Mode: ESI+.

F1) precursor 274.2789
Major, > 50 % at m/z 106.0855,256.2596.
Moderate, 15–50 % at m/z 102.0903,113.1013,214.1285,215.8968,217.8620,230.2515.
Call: Tentative composition C16H36NO2+. A better scan would help confirm this. Elutes at 4.5 min.

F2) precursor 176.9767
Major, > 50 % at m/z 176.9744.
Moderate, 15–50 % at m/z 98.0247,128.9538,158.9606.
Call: Reads as inorganic or metal-containing ion. A better scan would help confirm this. Elutes at 3.8 min.

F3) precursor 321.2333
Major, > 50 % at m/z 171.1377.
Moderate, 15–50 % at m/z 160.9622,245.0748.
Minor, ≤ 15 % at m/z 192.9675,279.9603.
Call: Tentative composition C16H33O6+. A better scan would help confirm this. Elutes at 4.6 min.
Assigned peaks: 171.1377 = C10H19O2+ loss of C6H14O4
Possible structures for C16H32O6 [M+H]+ (probability): 0.19 2-[2-[2-(2-hydroxyethoxy)ethoxy]ethoxy]ethyl octanoate, CCCCCCCC(=O)OCCOCCOCCOCCO | 0.81 not listed

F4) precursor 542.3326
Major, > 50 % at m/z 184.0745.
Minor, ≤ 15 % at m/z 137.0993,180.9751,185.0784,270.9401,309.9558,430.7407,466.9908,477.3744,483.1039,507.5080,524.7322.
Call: A weak lead: LPC 20:5, C28H48NO7P, [M+H]+. A better scan would help confirm this. Elutes at 5.4 min.

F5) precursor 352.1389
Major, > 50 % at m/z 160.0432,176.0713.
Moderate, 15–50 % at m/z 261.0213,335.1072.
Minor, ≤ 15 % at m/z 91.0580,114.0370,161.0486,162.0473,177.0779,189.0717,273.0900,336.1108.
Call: Likely Penicillin G, CC1(C)SC2C(NC(=O)Cc3ccccc3)C(=O)N2C1C(=O)O or a close isomer (C16H18N2O4S, [M+NH4]+). Class: Peptidomimetics. Elutes at 3.7 min.
Assigned peaks: 91.0580 = C4H11S+ | 114.0370 = C5H8NS+ | 160.0432 = C6H10NO2S+ loss of C10H12N2O2 | 176.0713 = C10H10NO2+ loss of C6H12N2O2S | 335.1072 = C16H19N2O4S+ loss of NH3
Possible structures for C16H18N2O4S [M+NH4]+ (probability): 0.83 Penicillin G, CC1(C)SC2C(NC(=O)Cc3ccccc3)C(=O)N2C1C(=O)O | 0.17 not listed

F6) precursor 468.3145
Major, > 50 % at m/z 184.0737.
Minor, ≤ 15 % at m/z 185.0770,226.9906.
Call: Tentative composition C22H47NO7P+. Class: Glycerophospholipids. Elutes at 5.3 min.
Assigned peaks: 184.0737 = C5H15NO4P+

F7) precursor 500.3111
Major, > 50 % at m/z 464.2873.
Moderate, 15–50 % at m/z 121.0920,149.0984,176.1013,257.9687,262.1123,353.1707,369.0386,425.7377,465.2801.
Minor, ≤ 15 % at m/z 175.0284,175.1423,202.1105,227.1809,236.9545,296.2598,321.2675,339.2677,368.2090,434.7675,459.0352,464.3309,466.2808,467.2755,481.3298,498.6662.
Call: Tentative composition C26H46NO6S+. Class: Steroids and steroid derivatives. Elutes at 5.1 min.
Assigned peaks: 202.1105 = C9H16NO4+ | 227.1809 = C17H23+ | 262.1123 = C11H20NO4S+ | 296.2598 = C18H34NO2+ | 339.2677 = C24H35O+ loss of C2H11NO5S | 464.2873 = C26H42NO4S+ loss of 2 H2O
Possible structures for C26H45NO6S [M+H]+ (probability): 0.23 Taurodeoxycholic acid, CC(CCC(=O)NCCS(=O)(=O)O)C1CCC2C3CCC4CC(O)CCC4(C)C3CC(O)C12C | 0.07 Taurochenodeoxycholic acid, CC(CCC(=O)NCCS(=O)(=O)O)C1CCC2C3C(O)CC4CC(O)CCC4(C)C3CCC12C | 0.03 CC(CCC(=O)NCCS(=O)(=O)O)C1CCC2C1C(C)CC1C2C(O)CC2CC(O)CCC21C | 0.67 not listed

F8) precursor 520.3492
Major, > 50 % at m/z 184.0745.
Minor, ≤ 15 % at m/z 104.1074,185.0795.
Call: Ion C26H51NO7P+, likely [M+H]+ of C26H50NO7P; structure open. Class: Glycerophospholipids. Elutes at 5.7 min.
Assigned peaks: 104.1074 = C5H14NO+

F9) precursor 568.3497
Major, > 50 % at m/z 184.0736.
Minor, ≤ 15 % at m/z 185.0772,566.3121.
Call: A weak lead: LPC 22:6, C30H50NO7P, [M+H]+. A better scan would help confirm this. Elutes at 5.7 min.
Assigned peaks: 184.0736 = C5H15NO4P+

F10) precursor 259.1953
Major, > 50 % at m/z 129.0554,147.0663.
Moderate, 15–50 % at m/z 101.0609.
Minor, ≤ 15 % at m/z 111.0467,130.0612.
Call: Ion C14H27O4+, likely [M+H]+ of C14H26O4; structure open. A better scan would help confirm this. Elutes at 5.5 min.
Assigned peaks: 101.0609 = C5H9O2+ loss of C9H18O2 | 129.0554 = C6H9O3+ loss of C8H18O | 147.0663 = C6H11O4+ loss of C8H16

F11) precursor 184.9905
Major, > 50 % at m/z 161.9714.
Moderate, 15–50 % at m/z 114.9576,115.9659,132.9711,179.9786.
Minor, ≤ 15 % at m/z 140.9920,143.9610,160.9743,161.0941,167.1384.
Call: Reads as inorganic or metal-containing ion. Elutes at 4.0 min.

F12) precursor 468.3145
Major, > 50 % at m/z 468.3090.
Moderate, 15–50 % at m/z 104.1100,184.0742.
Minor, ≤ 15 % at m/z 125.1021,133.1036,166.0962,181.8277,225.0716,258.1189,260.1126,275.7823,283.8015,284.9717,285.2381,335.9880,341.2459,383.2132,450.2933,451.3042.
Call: Tentative composition C22H47NO7P+. Class: Glycerophospholipids. A better scan would help confirm this. Elutes at 5.4 min.
Assigned peaks: 184.0742 = C5H15NO4P+ | 341.2459 = C16H38O5P+ loss of C6H9NO2 | 468.3090 = precursor

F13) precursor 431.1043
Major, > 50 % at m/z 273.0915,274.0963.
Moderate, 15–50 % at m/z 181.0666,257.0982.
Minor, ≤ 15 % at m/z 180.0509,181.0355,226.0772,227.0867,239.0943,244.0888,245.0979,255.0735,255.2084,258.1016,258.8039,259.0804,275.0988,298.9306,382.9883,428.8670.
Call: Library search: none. Formula candidates: C19H19N4O6S+ (score 0.15, explains 82%). Elutes at 4.7 min.

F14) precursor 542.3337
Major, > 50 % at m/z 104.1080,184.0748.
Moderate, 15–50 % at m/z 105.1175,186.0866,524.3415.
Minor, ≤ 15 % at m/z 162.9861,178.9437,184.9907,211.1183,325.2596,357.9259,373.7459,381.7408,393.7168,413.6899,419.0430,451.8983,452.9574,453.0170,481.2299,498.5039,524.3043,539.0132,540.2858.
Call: Probably LPC 20:5, C28H48NO7P, as [M+H]+. A better scan would help confirm this. Elutes at 5.5 min.
Assigned peaks: 104.1080 = C5H14NO+

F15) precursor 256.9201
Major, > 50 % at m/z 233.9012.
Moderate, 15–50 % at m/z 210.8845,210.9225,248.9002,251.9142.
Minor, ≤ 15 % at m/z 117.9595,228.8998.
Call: Reads as inorganic or metal-containing ion. Elutes at 5.5 min.

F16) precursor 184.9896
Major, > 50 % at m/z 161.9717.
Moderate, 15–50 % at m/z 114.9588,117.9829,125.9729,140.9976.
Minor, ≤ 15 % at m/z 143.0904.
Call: Reads as inorganic or metal-containing ion. Elutes at 5.0 min.

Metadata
Sample origin: Homo sapiens
MS platform: maXis
Study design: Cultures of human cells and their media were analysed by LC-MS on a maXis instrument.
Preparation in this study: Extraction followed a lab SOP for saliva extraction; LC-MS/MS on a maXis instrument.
Run details: method: maXis; material: cell culture
Data set: Human cell cultures
Tags: cell cultures, media
